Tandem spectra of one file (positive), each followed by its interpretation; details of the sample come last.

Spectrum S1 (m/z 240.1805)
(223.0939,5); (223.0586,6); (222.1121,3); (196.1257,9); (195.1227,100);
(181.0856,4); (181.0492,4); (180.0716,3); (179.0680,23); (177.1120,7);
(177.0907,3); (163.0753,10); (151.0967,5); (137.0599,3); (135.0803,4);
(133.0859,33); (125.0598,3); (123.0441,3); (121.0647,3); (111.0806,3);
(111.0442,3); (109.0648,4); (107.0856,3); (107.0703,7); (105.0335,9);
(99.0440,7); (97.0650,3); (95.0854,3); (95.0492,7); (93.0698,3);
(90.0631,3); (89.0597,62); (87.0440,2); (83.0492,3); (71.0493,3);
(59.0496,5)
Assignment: [M+NH4]+ of C10H22O5; best candidate, uncertain: 3,6,9,12-Tetraoxatetradecan-1-ol, CCOCCOCCOCCOCCO. Estimated probability 0.69. RT = 0.5 min.
Possible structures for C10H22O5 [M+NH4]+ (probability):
3,6,9,12-Tetraoxatetradecan-1-ol, CCOCCOCCOCCOCCO (0.69)
other (0.31)
Assigned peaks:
59.0496 = C3H7O+
89.0597 = C4H9O2+
95.0492 = C6H7O+
99.0440 = C5H7O2+
107.0703 = C4H11O3+
109.0648 = C7H9O+
151.0967 = C6H15O4+
177.1120 = C8H17O4+
195.1227 = C8H19O5+

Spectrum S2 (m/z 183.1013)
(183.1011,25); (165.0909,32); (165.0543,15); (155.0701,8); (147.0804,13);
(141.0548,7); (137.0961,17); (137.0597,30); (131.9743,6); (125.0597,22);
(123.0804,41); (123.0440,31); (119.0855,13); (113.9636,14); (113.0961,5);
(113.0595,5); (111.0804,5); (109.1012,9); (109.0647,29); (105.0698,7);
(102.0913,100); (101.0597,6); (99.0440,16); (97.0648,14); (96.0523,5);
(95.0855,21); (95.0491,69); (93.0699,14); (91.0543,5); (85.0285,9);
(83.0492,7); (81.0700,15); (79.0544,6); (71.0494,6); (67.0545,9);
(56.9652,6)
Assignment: C10H15O3+; most likely C10H14O3 as [M+H]+. No structure assigned. Estimated probability 0.86. RT = 0.5 min.
Assigned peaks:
67.0545 = C5H7+
71.0494 = C4H7O+
79.0544 = C6H7+
81.0700 = C6H9+
83.0492 = C5H7O+
85.0285 = C4H5O2+
91.0543 = C7H7+
93.0699 = C7H9+
95.0491 = C6H7O+
95.0855 = C7H11+
97.0648 = C6H9O+
99.0440 = C5H7O2+
101.0597 = C5H9O2+
105.0698 = C8H9+
109.0647 = C7H9O+
109.1012 = C8H13+
111.0804 = C7H11O+
113.0595 = C6H9O2+
113.0961 = C7H13O+
119.0855 = C9H11+
123.0440 = C7H7O2+
125.0597 = C7H9O2+
137.0597 = C8H9O2+
137.0961 = C9H13O+
141.0548 = C7H9O3+
147.0804 = C10H11O+
155.0701 = C8H11O3+
165.0909 = C10H13O2+
183.1011 = C10H15O3+ precursor

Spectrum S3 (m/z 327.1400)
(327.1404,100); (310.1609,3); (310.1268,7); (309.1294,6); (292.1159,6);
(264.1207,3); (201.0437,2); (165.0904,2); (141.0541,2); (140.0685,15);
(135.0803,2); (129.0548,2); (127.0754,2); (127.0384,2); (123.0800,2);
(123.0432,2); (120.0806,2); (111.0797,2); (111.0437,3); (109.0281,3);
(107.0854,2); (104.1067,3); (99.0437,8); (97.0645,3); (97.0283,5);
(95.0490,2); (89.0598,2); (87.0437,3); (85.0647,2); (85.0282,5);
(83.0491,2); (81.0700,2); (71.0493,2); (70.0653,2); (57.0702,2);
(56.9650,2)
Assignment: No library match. Formula: undetermined. Precursor loses H2O to 309.1294. Small ions: 129.0548 C6H9O3+, 120.0806 C8H10N+, 107.0854 C8H11+, 104.1067 C5H14NO+, 89.0598 C4H9O2+, 87.0437 C4H7O2+, 85.0282 C4H5O2+, 81.0700 C6H9+, 71.0493 C4H7O+, 70.0653 C4H8N+, 57.0702 C4H9+. RT = 0.5 min

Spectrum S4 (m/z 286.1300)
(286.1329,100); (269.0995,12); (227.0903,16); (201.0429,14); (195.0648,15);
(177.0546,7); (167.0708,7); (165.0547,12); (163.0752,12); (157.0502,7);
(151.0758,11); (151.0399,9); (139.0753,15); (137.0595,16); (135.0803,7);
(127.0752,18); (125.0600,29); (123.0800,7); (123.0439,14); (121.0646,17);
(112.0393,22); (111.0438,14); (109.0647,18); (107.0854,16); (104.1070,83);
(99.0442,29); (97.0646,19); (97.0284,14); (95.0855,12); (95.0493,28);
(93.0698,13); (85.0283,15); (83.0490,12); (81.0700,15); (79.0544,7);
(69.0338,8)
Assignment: Ion formula probably C13H20NO6+. This scan alone may not settle the call. Estimated probability 0.63. RT = 0.6 min.
Possible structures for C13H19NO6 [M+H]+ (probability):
5-hydroxymethyl-2-furoylcarnitine, C[N+](C)(C)CC(CC(=O)[O-])OC(=O)c1ccc(CO)o1 (0.28)
C=C(C(=C)C(=O)OC(CC(=O)[O-])C[N+](C)(C)C)C(=O)O (0.03)
other (0.69)
Assigned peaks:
69.0338 = C4H5O+
79.0544 = C6H7+
81.0700 = C6H9+
83.0490 = C5H7O+
85.0283 = C4H5O2+
93.0698 = C7H9+
95.0493 = C6H7O+
95.0855 = C7H11+
97.0284 = C5H5O2+
97.0646 = C6H9O+
99.0442 = C5H7O2+
104.1070 = C5H14NO+
107.0854 = C8H11+
109.0647 = C7H9O+
111.0438 = C6H7O2+
112.0393 = C5H6NO2+
121.0646 = C8H9O+
123.0439 = C7H7O2+
125.0600 = C7H9O2+
127.0752 = C7H11O2+
137.0595 = C8H9O2+
139.0753 = C8H11O2+
151.0399 = C8H7O3+
151.0758 = C9H11O2+
157.0502 = C7H9O4+
163.0752 = C10H11O2+
165.0547 = C9H9O3+
167.0708 = C9H11O3+
177.0546 = C10H9O3+
195.0648 = C10H11O4+
227.0903 = C11H15O5+

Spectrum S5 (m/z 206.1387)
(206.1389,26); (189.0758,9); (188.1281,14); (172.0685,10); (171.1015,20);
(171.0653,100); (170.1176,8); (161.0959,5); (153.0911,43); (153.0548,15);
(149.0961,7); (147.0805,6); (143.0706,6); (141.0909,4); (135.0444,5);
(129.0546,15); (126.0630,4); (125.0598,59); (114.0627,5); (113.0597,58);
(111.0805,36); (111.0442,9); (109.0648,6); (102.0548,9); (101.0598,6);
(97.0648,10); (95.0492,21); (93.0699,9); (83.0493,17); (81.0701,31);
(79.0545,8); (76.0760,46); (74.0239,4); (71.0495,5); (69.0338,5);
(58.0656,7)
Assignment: Ion formula probably C9H20NO4+. Estimated probability 0.81. RT = 0.6 min.
Assigned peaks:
69.0338 = C4H5O+
71.0495 = C4H7O+
79.0545 = C6H7+
81.0701 = C6H9+
83.0493 = C5H7O+
93.0699 = C7H9+
95.0492 = C6H7O+
97.0648 = C6H9O+
101.0598 = C5H9O2+
109.0648 = C7H9O+
111.0442 = C6H7O2+
111.0805 = C7H11O+
113.0597 = C6H9O2+
125.0598 = C7H9O2+
129.0546 = C6H9O3+
141.0909 = C8H13O2+
143.0706 = C7H11O3+
153.0911 = C9H13O2+
170.1176 = C9H16NO2+
171.1015 = C9H15O3+
188.1281 = C9H18NO3+
206.1389 = C9H20NO4+ precursor

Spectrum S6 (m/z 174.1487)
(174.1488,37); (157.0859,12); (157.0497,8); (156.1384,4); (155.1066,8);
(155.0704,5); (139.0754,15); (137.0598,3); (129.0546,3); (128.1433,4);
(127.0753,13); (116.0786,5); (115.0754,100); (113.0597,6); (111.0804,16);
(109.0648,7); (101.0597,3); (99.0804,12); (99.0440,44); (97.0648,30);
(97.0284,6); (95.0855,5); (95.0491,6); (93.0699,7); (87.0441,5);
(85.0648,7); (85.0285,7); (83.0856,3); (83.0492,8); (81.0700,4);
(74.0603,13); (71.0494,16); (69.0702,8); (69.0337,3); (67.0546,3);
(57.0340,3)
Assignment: [M+H]+ of C9H19NO2; best candidate, uncertain: CC1(C)CC(O)CC(C)(C)N1O. Estimated probability 0.54. RT = 0.6 min.
Possible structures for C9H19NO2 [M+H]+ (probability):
CC1(C)CC(O)CC(C)(C)N1O (0.54)
3,3,7,7-tetramethyloxazepan-5-ol, CC1(C)CC(O)CC(C)(C)ON1 (0.03)
other (0.43)
Assigned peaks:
69.0702 = C5H9+
71.0494 = C4H7O+
74.0603 = C3H8NO+
81.0700 = C6H9+
83.0492 = C5H7O+
85.0285 = C4H5O2+
85.0648 = C5H9O+
87.0441 = C4H7O2+
93.0699 = C7H9+
95.0491 = C6H7O+
95.0855 = C7H11+
97.0648 = C6H9O+
99.0804 = C6H11O+
111.0804 = C7H11O+
115.0754 = C6H11O2+
128.1433 = C8H18N+
156.1384 = C9H18NO+
174.1488 = C9H20NO2+ precursor

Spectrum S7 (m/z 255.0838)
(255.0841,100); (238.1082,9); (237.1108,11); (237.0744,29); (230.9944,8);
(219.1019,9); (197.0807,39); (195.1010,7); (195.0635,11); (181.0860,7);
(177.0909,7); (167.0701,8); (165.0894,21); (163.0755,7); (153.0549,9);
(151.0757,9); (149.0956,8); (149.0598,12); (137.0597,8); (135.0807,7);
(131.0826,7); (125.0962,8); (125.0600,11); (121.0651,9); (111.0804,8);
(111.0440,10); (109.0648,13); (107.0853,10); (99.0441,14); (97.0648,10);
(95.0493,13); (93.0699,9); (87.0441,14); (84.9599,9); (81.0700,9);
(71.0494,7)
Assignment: C10H16NaO6+; most likely C10H16O6 as [M+Na]+. No structure assigned. Estimated probability 0.89. RT = 0.6 min.
Assigned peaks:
71.0494 = C4H7O+
81.0700 = C6H9+
87.0441 = C4H7O2+
93.0699 = C7H9+
95.0493 = C6H7O+
97.0648 = C6H9O+
99.0441 = C5H7O2+
107.0853 = C8H11+
109.0648 = C7H9O+
111.0440 = C6H7O2+
111.0804 = C7H11O+
121.0651 = C8H9O+
125.0600 = C7H9O2+
137.0597 = C8H9O2+
149.0598 = C9H9O2+
151.0757 = C9H11O2+
153.0549 = C8H9O3+
163.0755 = C10H11O2+
165.0894 = C8H14NaO2+
167.0701 = C9H11O3+
181.0860 = C10H13O3+
195.0635 = C8H12NaO4+
197.0807 = C10H13O4+
237.0744 = C10H14NaO5+
255.0841 = C10H16NaO6+ precursor

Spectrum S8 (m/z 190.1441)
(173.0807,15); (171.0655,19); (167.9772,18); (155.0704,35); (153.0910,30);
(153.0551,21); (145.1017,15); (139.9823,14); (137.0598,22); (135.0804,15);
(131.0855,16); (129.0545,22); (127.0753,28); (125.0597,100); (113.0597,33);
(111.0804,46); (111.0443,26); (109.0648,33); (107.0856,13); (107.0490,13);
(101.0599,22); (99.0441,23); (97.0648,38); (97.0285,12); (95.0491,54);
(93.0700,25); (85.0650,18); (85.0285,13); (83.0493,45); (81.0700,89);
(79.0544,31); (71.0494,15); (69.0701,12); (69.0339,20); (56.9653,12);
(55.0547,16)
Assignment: C9H20NO3+; most likely C9H16O3 as [M+NH4]+. No structure assigned. Estimated probability 0.89. RT = 0.6 min.
Assigned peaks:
55.0547 = C4H7+
69.0339 = C4H5O+
69.0701 = C5H9+
71.0494 = C4H7O+
79.0544 = C6H7+
81.0700 = C6H9+
83.0493 = C5H7O+
85.0285 = C4H5O2+
85.0650 = C5H9O+
93.0700 = C7H9+
95.0491 = C6H7O+
97.0285 = C5H5O2+
97.0648 = C6H9O+
99.0441 = C5H7O2+
101.0599 = C5H9O2+
107.0856 = C8H11+
109.0648 = C7H9O+
111.0804 = C7H11O+
113.0597 = C6H9O2+
127.0753 = C7H11O2+

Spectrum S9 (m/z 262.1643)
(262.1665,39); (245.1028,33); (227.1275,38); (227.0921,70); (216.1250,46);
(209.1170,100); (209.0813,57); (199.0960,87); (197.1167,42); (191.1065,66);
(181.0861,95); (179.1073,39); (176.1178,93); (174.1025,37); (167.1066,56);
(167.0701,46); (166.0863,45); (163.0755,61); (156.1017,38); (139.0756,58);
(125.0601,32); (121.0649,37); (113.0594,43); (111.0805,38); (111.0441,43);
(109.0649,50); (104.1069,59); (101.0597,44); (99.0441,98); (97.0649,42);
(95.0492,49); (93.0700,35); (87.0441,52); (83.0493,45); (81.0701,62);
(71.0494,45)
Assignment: C12H24NO5+; most likely C12H23NO5 as [M+H]+. No structure assigned. This scan alone may not settle the call. Estimated probability 0.75. RT = 0.6 min.
Assigned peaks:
71.0494 = C4H7O+
81.0701 = C6H9+
83.0493 = C5H7O+
87.0441 = C4H7O2+
93.0700 = C7H9+
95.0492 = C6H7O+
97.0649 = C6H9O+
99.0441 = C5H7O2+
101.0597 = C5H9O2+
104.1069 = C5H14NO+
109.0649 = C7H9O+
111.0441 = C6H7O2+
111.0805 = C7H11O+
113.0594 = C6H9O2+
121.0649 = C8H9O+
125.0601 = C7H9O2+
139.0756 = C8H11O2+
156.1017 = C8H14NO2+
163.0755 = C10H11O2+
166.0863 = C9H12NO2+
167.0701 = C9H11O3+
167.1066 = C10H15O2+
179.1073 = C11H15O2+
181.0861 = C10H13O3+
191.1065 = C12H15O2+
197.1167 = C11H17O3+
199.0960 = C10H15O4+
209.1170 = C12H17O3+
227.1275 = C12H19O4+
262.1665 = C12H24NO5+ precursor

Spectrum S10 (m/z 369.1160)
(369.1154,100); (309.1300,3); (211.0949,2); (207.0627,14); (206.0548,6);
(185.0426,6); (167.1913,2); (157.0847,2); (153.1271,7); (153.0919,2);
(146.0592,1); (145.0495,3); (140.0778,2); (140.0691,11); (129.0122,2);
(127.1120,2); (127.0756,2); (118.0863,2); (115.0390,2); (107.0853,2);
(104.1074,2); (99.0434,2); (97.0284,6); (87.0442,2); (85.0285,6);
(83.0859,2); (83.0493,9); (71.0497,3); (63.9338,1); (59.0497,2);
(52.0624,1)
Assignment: C15H22NaO9+; most likely C15H22O9 as [M+Na]+. No structure assigned. Estimated probability 0.82. RT = 0.6 min.
Assigned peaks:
59.0497 = C3H7O+
71.0497 = C4H7O+
83.0493 = C5H7O+
83.0859 = C6H11+
85.0285 = C4H5O2+
87.0442 = C4H7O2+
97.0284 = C5H5O2+
99.0434 = C5H7O2+
107.0853 = C8H11+
115.0390 = C5H7O3+
127.0756 = C7H11O2+
127.1120 = C8H15O+
145.0495 = C6H9O4+
153.0919 = C9H13O2+
153.1271 = C10H17O+
185.0426 = C6H10NaO5+
206.0548 = C9H11NaO4+•
207.0627 = C9H12NaO4+
211.0949 = C9H16NaO4+
369.1154 = C15H22NaO9+ precursor

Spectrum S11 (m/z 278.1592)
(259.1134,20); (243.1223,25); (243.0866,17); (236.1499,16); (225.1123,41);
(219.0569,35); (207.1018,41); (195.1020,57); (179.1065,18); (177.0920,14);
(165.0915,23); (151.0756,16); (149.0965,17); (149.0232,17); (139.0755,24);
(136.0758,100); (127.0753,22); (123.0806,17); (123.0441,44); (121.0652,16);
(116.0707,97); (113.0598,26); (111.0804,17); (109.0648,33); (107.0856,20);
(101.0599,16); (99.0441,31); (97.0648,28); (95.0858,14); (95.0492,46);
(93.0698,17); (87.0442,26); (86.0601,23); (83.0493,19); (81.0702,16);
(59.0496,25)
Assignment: Ion formula probably C12H24NO6+. Estimated probability 0.81. RT = 0.6 min.
Assigned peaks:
59.0496 = C3H7O+
81.0702 = C6H9+
83.0493 = C5H7O+
87.0442 = C4H7O2+
93.0698 = C7H9+
95.0492 = C6H7O+
95.0858 = C7H11+
97.0648 = C6H9O+
99.0441 = C5H7O2+
101.0599 = C5H9O2+
107.0856 = C8H11+
109.0648 = C7H9O+
111.0804 = C7H11O+
113.0598 = C6H9O2+
121.0652 = C8H9O+
123.0441 = C7H7O2+
127.0753 = C7H11O2+
139.0755 = C8H11O2+
149.0232 = C8H5O3+
151.0756 = C9H11O2+
165.0915 = C10H13O2+
177.0920 = C11H13O2+
179.1065 = C11H15O2+
195.1020 = C11H15O3+
207.1018 = C12H15O3+
225.1123 = C12H17O4+
236.1499 = C10H22NO5+
243.1223 = C12H19O5+

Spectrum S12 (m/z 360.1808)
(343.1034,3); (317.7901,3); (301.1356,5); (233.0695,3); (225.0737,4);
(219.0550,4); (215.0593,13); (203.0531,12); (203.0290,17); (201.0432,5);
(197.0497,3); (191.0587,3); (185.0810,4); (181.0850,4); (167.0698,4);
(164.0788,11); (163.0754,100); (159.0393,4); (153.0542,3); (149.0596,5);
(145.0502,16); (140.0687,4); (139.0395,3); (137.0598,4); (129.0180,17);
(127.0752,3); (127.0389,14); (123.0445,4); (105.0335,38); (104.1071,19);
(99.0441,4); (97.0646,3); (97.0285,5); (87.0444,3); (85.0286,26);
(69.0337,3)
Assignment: Ion formula probably C20H26NO5+. Estimated probability 0.75. RT = 0.6 min.
Possible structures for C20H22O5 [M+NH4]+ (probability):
Di(propylene glycol) dibenzoate, CC(COCC(C)OC(=O)c1ccccc1)OC(=O)c1ccccc1 (0.15)
2-(2-benzoyloxypropoxy)propyl benzoate, CC(COC(=O)c1ccccc1)OCC(C)OC(=O)c1ccccc1 (0.03)
other (0.82)
Assigned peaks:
85.0286 = C4H5O2+
97.0285 = C5H5O2+
104.1071 = C5H14NO+
105.0335 = C7H5O+
127.0389 = C6H7O3+
129.0180 = C5H5O4+
137.0598 = C8H9O2+
145.0502 = C6H9O4+
149.0596 = C9H9O2+
163.0754 = C10H11O2+
167.0698 = C9H11O3+
181.0850 = C10H13O3+
185.0810 = C9H13O4+

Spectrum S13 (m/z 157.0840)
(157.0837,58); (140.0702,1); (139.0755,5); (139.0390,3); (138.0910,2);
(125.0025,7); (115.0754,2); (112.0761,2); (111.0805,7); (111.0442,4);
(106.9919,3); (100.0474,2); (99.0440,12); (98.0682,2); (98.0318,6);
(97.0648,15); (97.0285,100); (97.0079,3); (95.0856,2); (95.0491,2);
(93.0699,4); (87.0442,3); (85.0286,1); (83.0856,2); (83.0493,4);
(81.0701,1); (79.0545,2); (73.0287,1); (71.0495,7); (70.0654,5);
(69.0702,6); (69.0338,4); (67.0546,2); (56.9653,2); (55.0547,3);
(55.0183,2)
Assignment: Ion formula probably C6H14NaO3+. This scan alone may not settle the call. RT = 0.6 min

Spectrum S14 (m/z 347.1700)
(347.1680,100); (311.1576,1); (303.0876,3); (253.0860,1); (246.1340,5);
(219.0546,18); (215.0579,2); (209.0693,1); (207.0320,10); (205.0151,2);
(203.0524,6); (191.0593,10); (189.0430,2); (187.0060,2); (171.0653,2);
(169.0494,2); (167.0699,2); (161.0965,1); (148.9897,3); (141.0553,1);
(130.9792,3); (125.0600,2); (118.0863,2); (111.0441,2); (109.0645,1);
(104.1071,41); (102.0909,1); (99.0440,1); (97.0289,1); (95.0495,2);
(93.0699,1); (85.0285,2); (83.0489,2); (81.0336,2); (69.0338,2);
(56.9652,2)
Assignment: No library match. Formula: undetermined. Small ions: 118.0863 C5H12NO2+, 104.1071 C5H14NO+, 69.0338 C4H5O+. RT = 0.6 min

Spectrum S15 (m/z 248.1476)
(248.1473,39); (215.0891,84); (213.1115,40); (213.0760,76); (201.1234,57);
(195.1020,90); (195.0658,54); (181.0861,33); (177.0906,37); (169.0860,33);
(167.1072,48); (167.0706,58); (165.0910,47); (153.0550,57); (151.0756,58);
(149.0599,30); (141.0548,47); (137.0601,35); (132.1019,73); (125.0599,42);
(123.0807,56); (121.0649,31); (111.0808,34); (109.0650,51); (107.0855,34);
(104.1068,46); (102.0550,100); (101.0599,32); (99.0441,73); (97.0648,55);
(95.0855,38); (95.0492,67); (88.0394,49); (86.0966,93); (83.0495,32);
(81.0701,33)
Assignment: Ion formula probably C11H22NO5+. This scan alone may not settle the call. Estimated probability 0.72. RT = 0.6 min.
Assigned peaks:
81.0701 = C6H9+
83.0495 = C5H7O+
95.0492 = C6H7O+
95.0855 = C7H11+
97.0648 = C6H9O+
99.0441 = C5H7O2+
101.0599 = C5H9O2+
107.0855 = C8H11+
109.0650 = C7H9O+
111.0808 = C7H11O+
121.0649 = C8H9O+
125.0599 = C7H9O2+
137.0601 = C8H9O2+
149.0599 = C9H9O2+
151.0756 = C9H11O2+
153.0550 = C8H9O3+
165.0910 = C10H13O2+
167.0706 = C9H11O3+
167.1072 = C10H15O2+
169.0860 = C9H13O3+
177.0906 = C11H13O2+
181.0861 = C10H13O3+
195.1020 = C11H15O3+
213.1115 = C11H17O4+
248.1473 = C11H22NO5+ precursor

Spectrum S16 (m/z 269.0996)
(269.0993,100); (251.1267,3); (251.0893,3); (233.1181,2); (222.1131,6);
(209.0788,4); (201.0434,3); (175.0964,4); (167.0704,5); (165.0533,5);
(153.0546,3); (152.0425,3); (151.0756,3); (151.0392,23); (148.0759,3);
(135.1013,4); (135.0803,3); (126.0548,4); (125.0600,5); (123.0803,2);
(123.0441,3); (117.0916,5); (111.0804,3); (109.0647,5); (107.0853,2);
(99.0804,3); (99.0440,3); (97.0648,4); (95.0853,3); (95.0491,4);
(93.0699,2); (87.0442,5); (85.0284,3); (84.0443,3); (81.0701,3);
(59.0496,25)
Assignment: C11H18NaO6+; most likely C11H18O6 as [M+Na]+. No structure assigned. Estimated probability 0.84. RT = 0.6 min.
Assigned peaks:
59.0496 = C3H7O+
81.0701 = C6H9+
85.0284 = C4H5O2+
87.0442 = C4H7O2+
93.0699 = C7H9+
95.0491 = C6H7O+
95.0853 = C7H11+
97.0648 = C6H9O+
99.0440 = C5H7O2+
99.0804 = C6H11O+
107.0853 = C8H11+
109.0647 = C7H9O+
111.0804 = C7H11O+
117.0916 = C6H13O2+
123.0441 = C7H7O2+
125.0600 = C7H9O2+
135.1013 = C6H15O3+
151.0392 = C8H7O3+
151.0756 = C9H11O2+
153.0546 = C8H9O3+
167.0704 = C9H11O3+
175.0964 = C8H15O4+
209.0788 = C9H14NaO4+
251.0893 = C11H16NaO5+
269.0993 = C11H18NaO6+ precursor

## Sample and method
Organism or sample type: Homo sapiens
Acquired on: Q Exactive
Time: day 1
Extract: ethanol-water (9:1)
Method: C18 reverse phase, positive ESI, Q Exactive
Material: oral cavity swab
Keywords: SEED, untargeted metabolomics, fecal
MassIVE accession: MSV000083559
